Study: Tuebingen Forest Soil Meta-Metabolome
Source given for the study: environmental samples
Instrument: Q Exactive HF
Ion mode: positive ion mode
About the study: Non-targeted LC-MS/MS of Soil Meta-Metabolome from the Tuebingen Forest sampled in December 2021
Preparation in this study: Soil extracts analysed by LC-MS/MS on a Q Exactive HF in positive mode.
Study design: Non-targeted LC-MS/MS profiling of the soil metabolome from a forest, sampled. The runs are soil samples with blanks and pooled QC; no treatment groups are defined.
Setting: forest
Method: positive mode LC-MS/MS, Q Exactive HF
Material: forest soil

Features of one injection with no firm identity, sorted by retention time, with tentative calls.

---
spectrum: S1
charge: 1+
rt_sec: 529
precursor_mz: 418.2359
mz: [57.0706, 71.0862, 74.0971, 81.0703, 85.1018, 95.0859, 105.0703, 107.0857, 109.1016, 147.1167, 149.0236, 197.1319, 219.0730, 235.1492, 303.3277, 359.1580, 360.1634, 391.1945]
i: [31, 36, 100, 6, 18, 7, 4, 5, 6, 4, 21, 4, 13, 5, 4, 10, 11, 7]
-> Ion formula probably C22H37KNO4+. This ion alone may not settle the call.

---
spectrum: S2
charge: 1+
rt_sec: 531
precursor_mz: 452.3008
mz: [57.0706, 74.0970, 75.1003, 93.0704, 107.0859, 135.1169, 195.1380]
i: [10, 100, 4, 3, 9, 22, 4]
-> Ion formula probably C25H42NO6+.

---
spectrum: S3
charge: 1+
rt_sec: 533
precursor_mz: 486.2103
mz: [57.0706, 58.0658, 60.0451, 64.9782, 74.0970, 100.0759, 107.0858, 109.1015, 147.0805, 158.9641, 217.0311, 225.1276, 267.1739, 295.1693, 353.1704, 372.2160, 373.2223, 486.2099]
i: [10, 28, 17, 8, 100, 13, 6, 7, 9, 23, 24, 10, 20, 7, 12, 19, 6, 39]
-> By mass alone: 147.0805 C10H11O+, 100.0759 C5H10NO+, 74.0970 C4H12N+. No formula scored well. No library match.

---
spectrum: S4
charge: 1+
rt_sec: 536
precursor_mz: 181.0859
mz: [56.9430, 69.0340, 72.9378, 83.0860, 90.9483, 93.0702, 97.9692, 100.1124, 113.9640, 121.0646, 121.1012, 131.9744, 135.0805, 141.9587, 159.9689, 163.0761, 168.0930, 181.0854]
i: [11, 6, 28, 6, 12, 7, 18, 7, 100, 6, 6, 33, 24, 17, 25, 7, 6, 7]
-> Losses from the precursor: CH2O2 to 135.0805. Ion formula probably C10H13O3+. Much of the strong signal is not assigned to this ion.

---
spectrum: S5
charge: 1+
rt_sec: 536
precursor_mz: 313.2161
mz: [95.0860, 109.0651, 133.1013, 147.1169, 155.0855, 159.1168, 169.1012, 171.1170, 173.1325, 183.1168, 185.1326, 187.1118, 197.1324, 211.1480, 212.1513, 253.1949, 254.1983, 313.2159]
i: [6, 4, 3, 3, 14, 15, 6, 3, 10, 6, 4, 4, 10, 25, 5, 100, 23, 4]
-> Losses from the precursor: C2H4O2 to 253.1949. Peaks explained: 253.1949 C19H25+, 211.1480 C16H19+, 159.1168 C12H15+, 155.0855 C12H11+. Tentatively COC(=O)C1(C)CCCC2(C)c3ccc(C(C)C)cc3C(O)CC12 or a related isomer (C21H30O3, [M+H-H2O]+). Likely class: Prenol lipids.
Possible structures for C21H30O3 [M+H-H2O]+ (probability): COC(=O)C1(C)CCCC2(C)c3ccc(C(C)C)cc3C(O)CC12: 47% | not listed: 53%

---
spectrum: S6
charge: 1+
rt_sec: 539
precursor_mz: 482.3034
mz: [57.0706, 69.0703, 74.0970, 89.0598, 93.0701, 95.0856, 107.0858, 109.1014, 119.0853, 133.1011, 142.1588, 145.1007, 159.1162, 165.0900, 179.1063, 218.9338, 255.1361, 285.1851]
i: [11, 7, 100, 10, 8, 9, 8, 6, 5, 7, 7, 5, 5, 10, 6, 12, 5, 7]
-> By mass alone: 95.0856 C7H11+, 89.0598 C4H9O2+, 74.0970 C4H12N+. No formula scored well. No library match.

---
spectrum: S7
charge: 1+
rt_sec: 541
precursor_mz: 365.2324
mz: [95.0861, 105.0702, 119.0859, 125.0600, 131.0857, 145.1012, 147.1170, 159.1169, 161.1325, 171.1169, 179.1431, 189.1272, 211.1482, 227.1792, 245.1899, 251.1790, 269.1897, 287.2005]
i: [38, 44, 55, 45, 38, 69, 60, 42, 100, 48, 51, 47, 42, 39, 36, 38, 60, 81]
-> Fragment formulas: 287.2005 C19H27O2+, 161.1325 C12H17+, 145.1012 C11H13+. C21H33O5+; most likely C21H32O5 as [M+H]+. No structure assigned.

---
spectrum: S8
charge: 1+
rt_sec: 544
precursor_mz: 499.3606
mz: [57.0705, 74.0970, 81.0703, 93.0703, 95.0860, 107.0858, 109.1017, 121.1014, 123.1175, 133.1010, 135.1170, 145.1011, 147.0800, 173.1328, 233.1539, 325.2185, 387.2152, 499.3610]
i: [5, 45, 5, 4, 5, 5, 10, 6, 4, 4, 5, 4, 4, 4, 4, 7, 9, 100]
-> By mass alone: 109.1017 C8H13+, 95.0860 C7H11+, 74.0970 C4H12N+. No formula scored well. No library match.

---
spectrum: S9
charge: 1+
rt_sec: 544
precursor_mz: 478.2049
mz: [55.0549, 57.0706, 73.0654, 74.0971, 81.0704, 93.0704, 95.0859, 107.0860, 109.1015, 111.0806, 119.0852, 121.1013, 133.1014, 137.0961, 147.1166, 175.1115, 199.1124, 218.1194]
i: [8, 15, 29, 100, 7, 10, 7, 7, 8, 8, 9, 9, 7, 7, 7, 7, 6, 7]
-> By mass alone: 109.1015 C8H13+, 93.0704 C7H9+, 74.0971 C4H12N+. No formula scored well. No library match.

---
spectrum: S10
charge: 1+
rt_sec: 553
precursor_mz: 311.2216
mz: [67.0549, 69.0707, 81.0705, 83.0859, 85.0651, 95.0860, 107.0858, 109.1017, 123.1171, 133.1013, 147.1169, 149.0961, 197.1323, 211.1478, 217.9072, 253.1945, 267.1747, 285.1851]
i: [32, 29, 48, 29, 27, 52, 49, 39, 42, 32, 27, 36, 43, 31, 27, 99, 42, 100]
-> Composition C18H31O4+; not identified further.

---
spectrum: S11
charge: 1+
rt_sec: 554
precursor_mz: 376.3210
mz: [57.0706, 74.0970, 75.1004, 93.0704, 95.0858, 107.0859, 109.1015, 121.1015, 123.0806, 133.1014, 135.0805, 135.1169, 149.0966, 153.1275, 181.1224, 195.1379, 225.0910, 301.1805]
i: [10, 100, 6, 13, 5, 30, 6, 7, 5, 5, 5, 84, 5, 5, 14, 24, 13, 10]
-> Main product ions: 135.1169 C10H15+, 107.0859 C8H11+, 74.0970 C4H12N+. Ion formula probably C24H42NO2+.

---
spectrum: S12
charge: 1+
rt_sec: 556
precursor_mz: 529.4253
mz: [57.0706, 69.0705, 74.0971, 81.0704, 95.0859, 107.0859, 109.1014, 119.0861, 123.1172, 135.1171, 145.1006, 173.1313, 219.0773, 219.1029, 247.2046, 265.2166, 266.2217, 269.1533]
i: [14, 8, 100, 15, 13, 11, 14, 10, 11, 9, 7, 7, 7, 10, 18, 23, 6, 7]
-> By mass alone: 109.1014 C8H13+, 81.0704 C6H9+, 74.0971 C4H12N+. No formula scored well. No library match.

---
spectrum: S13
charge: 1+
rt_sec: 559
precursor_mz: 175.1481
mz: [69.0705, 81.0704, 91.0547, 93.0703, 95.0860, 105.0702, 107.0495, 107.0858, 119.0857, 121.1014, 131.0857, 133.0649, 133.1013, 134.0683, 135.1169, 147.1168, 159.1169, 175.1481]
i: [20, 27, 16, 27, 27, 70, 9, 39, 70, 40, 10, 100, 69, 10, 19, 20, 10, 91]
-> Losses from the precursor: C2H4 to 147.1168, C4H8 to 119.0857, C5H8 to 107.0858. Composition C13H19+; not identified further.

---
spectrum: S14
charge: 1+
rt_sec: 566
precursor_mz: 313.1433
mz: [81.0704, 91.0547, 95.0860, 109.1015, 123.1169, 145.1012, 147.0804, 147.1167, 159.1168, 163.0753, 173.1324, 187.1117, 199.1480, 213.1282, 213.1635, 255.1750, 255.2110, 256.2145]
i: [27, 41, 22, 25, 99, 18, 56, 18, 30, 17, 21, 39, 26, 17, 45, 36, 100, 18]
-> Main product ions: 213.1635 C16H21+, 147.0804 C10H11O+, 123.1169 C9H15+. Ion formula probably C19H21O4+.

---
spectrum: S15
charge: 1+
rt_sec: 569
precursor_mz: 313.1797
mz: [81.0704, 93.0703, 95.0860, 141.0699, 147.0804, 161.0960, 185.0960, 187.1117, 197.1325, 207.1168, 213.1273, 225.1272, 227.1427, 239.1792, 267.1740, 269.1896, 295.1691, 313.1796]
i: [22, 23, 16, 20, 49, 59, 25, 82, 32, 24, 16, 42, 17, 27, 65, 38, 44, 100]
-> Losses from the precursor: H2O to 295.1691, CO2 to 269.1896, CH2O2 to 267.1740, C2H2O3 to 239.1792. C20H25O3+; most likely C20H24O3 as [M+H]+. No structure assigned.

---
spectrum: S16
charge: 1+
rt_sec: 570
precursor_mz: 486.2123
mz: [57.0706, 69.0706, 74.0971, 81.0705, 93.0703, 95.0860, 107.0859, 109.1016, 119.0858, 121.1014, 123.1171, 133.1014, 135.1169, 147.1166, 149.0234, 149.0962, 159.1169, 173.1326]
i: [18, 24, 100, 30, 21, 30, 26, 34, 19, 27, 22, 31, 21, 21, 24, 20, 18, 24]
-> By mass alone: 109.1016 C8H13+, 95.0860 C7H11+, 81.0705 C6H9+. No formula scored well. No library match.

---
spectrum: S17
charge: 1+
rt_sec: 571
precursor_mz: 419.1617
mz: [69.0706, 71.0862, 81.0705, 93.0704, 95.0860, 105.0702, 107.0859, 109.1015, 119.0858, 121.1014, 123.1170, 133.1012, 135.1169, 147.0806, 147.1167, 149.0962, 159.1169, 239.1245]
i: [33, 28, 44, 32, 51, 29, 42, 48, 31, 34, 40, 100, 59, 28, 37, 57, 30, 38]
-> By mass alone: 149.0962 C10H13O+, 135.1169 C10H15+, 95.0860 C7H11+. No formula scored well. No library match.

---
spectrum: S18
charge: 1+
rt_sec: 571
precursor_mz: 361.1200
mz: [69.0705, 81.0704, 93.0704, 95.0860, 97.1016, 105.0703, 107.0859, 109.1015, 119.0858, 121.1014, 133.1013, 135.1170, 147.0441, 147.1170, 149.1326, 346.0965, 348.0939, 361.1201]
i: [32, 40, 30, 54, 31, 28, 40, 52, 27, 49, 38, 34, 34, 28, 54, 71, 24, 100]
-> By mass alone: 149.1326 C11H17+, 109.1015 C8H13+, 95.0860 C7H11+. Candidate ion formulas, none certain: C19H22O5P+ (91% of fragment height); C20H22ClO4+ (91% of fragment height). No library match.

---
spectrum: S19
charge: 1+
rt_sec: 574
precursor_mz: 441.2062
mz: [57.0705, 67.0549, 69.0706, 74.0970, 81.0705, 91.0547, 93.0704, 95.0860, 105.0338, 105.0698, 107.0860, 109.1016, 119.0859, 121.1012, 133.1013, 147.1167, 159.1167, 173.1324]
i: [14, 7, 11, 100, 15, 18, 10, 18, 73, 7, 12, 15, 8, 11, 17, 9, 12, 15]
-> By mass alone: 95.0860 C7H11+, 91.0547 C7H7+, 74.0970 C4H12N+. No formula scored well. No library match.

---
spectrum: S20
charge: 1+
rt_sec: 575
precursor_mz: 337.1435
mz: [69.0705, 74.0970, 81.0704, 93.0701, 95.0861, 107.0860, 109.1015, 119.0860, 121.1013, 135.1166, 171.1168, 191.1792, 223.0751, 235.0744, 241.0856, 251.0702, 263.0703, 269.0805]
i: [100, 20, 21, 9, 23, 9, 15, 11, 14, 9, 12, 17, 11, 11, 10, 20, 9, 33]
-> Losses from the precursor: C5H8 to 269.0805. Ion formula probably C21H21O4+.

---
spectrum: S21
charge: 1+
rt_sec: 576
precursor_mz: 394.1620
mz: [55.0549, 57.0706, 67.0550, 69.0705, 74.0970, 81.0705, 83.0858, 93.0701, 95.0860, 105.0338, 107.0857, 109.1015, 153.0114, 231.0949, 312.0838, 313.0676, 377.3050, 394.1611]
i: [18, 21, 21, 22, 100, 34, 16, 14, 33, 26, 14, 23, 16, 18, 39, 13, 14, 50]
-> By mass alone: 95.0860 C7H11+, 81.0705 C6H9+, 74.0970 C4H12N+. No formula scored well. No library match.

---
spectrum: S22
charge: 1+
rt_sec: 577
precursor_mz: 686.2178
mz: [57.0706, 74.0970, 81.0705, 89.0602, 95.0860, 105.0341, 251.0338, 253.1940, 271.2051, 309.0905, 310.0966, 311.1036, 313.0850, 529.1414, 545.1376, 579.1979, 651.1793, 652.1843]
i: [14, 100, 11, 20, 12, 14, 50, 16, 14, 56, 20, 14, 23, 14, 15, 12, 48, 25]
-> By mass alone: 95.0860 C7H11+, 89.0602 C4H9O2+, 74.0970 C4H12N+. No formula scored well. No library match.

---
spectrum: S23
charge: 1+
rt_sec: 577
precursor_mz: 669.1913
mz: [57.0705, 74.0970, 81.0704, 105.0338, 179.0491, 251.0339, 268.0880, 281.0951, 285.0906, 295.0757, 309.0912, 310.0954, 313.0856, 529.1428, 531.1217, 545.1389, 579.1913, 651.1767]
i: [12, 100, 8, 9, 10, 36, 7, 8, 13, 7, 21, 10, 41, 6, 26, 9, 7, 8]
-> By mass alone: 81.0704 C6H9+, 74.0970 C4H12N+. No formula scored well. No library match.

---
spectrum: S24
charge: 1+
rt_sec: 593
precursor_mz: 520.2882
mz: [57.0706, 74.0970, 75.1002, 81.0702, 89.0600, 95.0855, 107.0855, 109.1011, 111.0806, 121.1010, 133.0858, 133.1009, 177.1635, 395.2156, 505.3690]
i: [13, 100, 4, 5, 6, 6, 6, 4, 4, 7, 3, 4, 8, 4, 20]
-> By mass alone: 107.0855 C8H11+, 89.0600 C4H9O2+, 74.0970 C4H12N+. No formula scored well. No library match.

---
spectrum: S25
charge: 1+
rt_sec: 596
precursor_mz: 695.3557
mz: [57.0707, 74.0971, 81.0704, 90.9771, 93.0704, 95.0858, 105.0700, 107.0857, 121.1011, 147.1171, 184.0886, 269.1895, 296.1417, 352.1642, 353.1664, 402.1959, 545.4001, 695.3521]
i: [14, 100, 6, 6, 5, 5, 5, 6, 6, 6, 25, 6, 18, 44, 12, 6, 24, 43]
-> By mass alone: 107.0857 C8H11+, 81.0704 C6H9+, 74.0971 C4H12N+. No formula scored well. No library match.
